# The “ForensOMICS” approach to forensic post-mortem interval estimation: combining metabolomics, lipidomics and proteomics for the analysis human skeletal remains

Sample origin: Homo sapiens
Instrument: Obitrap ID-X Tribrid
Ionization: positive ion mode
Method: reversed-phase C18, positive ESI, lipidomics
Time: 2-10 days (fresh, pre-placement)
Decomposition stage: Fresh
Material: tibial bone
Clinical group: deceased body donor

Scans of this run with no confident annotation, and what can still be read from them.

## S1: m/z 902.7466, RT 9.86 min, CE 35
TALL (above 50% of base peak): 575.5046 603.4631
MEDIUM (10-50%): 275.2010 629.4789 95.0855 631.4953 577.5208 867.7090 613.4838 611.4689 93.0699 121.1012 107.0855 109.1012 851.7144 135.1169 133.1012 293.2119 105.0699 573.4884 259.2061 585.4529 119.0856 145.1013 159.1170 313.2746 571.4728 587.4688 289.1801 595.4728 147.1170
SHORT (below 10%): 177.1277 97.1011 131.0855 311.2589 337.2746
Best ion formula, uncertain: C55H100NO8+.
Assigned peaks: 93.0699: C7H9+; 95.0855: C7H11+; 97.1011: C7H13+; 105.0699: C8H9+; 107.0855: C8H11+; 109.1012: C8H13+; 119.0856: C9H11+; 131.0855: C10H11+; 133.1012: C10H13+; 145.1013: C11H13+; 147.1170: C11H15+; 159.1170: C12H15+; 177.1277: C12H17O+; 259.2061: C18H27O+; 275.2010: C18H27O2+; 289.1801: C18H25O3+; 293.2119: C18H29O3+; 311.2589: C19H35O3+; 313.2746: C19H37O3+; 337.2746: C21H37O3+; 571.4728: C37H63O4+; 573.4884: C37H65O4+; 575.5046: C37H67O4+; 577.5208: C37H69O4+; 585.4529: C37H61O5+; 587.4688: C37H63O5+; 603.4631: C37H63O6+; 613.4838: C39H65O5+; 629.4789: C39H65O6+; 631.4953: C39H67O6+; 867.7090: C55H95O7+ (loss of H2O + NH3)

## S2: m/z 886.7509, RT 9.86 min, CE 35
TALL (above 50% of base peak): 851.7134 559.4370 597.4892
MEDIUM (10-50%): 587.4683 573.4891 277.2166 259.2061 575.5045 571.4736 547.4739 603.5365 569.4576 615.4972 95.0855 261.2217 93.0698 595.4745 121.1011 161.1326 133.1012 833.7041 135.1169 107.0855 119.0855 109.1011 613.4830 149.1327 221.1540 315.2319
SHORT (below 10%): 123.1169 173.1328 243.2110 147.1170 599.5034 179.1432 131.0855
Best ion formula, uncertain: C55H100NO7+.
Assigned peaks: 93.0698: C7H9+; 95.0855: C7H11+; 107.0855: C8H11+; 109.1011: C8H13+; 119.0855: C9H11+; 123.1169: C9H15+; 131.0855: C10H11+; 133.1012: C10H13+; 147.1170: C11H15+; 149.1327: C11H17+; 161.1326: C12H17+; 173.1328: C13H17+; 179.1432: C12H19O+; 221.1540: C14H21O2+; 243.2110: C18H27+; 259.2061: C18H27O+; 261.2217: C18H29O+; 277.2166: C18H29O2+; 315.2319: C21H31O2+; 547.4739: C35H63O4+; 559.4370: C35H59O5+; 569.4576: C37H61O4+; 571.4736: C37H63O4+; 573.4891: C37H65O4+; 575.5045: C37H67O4+; 587.4683: C37H63O5+; 597.4892: C39H65O4+; 599.5034: C39H67O4+; 603.5365: C39H71O4+; 613.4830: C39H65O5+; 615.4972: C39H67O5+; 833.7041: C55H93O5+ (loss of 2 H2O + NH3); 851.7134: C55H95O6+ (loss of H2O + NH3)

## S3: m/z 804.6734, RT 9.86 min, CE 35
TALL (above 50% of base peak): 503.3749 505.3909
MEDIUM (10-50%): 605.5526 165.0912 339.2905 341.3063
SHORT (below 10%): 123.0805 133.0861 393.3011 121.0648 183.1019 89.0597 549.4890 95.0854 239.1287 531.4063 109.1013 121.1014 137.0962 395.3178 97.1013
Best ion formula, uncertain: C49H90NO7+.
Assigned peaks: 95.0854: C7H11+; 109.1013: C8H13+; 121.0648: C8H9O+; 123.0805: C8H11O+; 165.0912: C10H13O2+; 183.1019: C10H15O3+; 239.1287: C13H19O4+; 339.2905: C21H39O3+; 341.3063: C21H41O3+; 393.3011: C24H41O4+; 503.3749: C31H51O5+; 505.3909: C31H53O5+; 531.4063: C33H55O5+; 549.4890: C35H65O4+; 605.5526: C39H73O4+

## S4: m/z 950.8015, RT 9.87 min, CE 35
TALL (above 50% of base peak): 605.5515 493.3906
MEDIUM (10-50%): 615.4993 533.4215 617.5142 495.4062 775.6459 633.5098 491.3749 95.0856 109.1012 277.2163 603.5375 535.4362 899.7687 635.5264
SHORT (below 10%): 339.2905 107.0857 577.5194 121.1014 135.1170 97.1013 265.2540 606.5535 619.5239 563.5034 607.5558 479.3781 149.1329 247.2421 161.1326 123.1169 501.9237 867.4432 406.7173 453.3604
Best ion formula, uncertain: C57H108NO9+.
Assigned peaks: 95.0856: C7H11+; 97.1013: C7H13+; 107.0857: C8H11+; 109.1012: C8H13+; 123.1169: C9H15+; 149.1329: C11H17+; 161.1326: C12H17+; 247.2421: C18H31+; 265.2540: C18H33O+; 277.2163: C18H29O2+; 339.2905: C21H39O3+; 491.3749: C30H51O5+; 493.3906: C30H53O5+; 495.4062: C30H55O5+; 533.4215: C33H57O5+; 535.4362: C33H59O5+; 563.5034: C36H67O4+; 577.5194: C37H69O4+; 603.5375: C39H71O4+; 605.5515: C39H73O4+; 617.5142: C39H69O5+; 633.5098: C39H69O6+; 635.5264: C39H71O6+; 775.6459: C48H87O7+

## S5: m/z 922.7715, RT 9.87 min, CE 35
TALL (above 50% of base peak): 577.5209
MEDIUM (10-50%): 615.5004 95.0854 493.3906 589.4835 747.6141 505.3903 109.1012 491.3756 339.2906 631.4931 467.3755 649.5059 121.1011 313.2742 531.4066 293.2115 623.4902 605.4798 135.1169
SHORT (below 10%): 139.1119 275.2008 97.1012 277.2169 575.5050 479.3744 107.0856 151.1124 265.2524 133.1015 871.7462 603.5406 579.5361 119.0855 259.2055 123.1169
Ion C55H104NO9+, likely [M+NH4]+ of C55H100O9; structure open. Class: Glycerolipids.
Assigned peaks: 95.0854: C7H11+; 97.1012: C7H13+; 107.0856: C8H11+; 109.1012: C8H13+; 119.0855: C9H11+; 123.1169: C9H15+; 133.1015: C10H13+; 139.1119: C9H15O+; 151.1124: C10H15O+; 259.2055: C18H27O+; 265.2524: C18H33O+; 275.2008: C18H27O2+; 277.2169: C18H29O2+; 293.2115: C18H29O3+; 313.2742: C19H37O3+; 339.2906: C21H39O3+; 479.3744: C29H51O5+; 493.3906: C30H53O5+; 505.3903: C31H53O5+; 575.5050: C37H67O4+; 577.5209: C37H69O4+; 579.5361: C37H71O4+; 589.4835: C37H65O5+; 605.4798: C37H65O6+; 623.4902: C37H67O7+; 649.5059: C39H69O7+; 747.6141: C46H83O7+

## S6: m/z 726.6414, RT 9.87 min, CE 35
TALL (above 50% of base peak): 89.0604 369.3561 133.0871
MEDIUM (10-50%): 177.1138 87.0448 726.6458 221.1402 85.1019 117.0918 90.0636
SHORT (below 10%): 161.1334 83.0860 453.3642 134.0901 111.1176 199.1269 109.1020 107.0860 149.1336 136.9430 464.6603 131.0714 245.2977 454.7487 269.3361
Fragments with one fitting formula: 111.1176 C8H15+, 107.0860 C8H11+, 89.0604 C4H9O2+, 87.0448 C4H7O2+, 85.1019 C6H13+, 83.0860 C6H11+. Often a marker: 89.0604 (polyethylene glycol unit); isomers are possible. The spectrum may be mixed.

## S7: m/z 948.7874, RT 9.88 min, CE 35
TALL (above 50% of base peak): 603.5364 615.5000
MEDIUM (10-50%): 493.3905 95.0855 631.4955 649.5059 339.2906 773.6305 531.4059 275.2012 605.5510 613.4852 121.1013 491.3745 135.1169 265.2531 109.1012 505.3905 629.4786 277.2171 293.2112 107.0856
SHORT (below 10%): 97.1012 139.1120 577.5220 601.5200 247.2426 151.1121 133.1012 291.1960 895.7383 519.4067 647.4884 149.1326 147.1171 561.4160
Best ion formula, uncertain: C57H106NO9+.
Assigned peaks: 95.0855: C7H11+; 97.1012: C7H13+; 107.0856: C8H11+; 109.1012: C8H13+; 133.1012: C10H13+; 139.1120: C9H15O+; 147.1171: C11H15+; 149.1326: C11H17+; 151.1121: C10H15O+; 247.2426: C18H31+; 265.2531: C18H33O+; 275.2012: C18H27O2+; 277.2171: C18H29O2+; 291.1960: C18H27O3+; 293.2112: C18H29O3+; 339.2906: C21H39O3+; 491.3745: C30H51O5+; 493.3905: C30H53O5+; 505.3905: C31H53O5+; 519.4067: C32H55O5+; 531.4059: C33H55O5+; 561.4160: C34H57O6+; 577.5220: C37H69O4+; 601.5200: C39H69O4+; 603.5364: C39H71O4+; 605.5510: C39H73O4+; 615.5000: C39H67O5+; 631.4955: C39H67O6+; 647.4884: C39H67O7+; 649.5059: C39H69O7+; 773.6305: C48H85O7+; 895.7383: C57H99O7+ (loss of 2 H2O + NH3)

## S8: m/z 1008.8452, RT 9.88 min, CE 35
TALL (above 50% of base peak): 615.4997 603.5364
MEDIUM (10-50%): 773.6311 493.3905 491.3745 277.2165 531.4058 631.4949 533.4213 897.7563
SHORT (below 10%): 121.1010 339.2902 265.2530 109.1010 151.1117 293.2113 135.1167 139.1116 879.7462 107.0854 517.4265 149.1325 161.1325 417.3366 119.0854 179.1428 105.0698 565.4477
Fragments with one fitting formula: 151.1117 C10H15O+, 139.1116 C9H15O+, 109.1010 C8H13+, 107.0854 C8H11+.
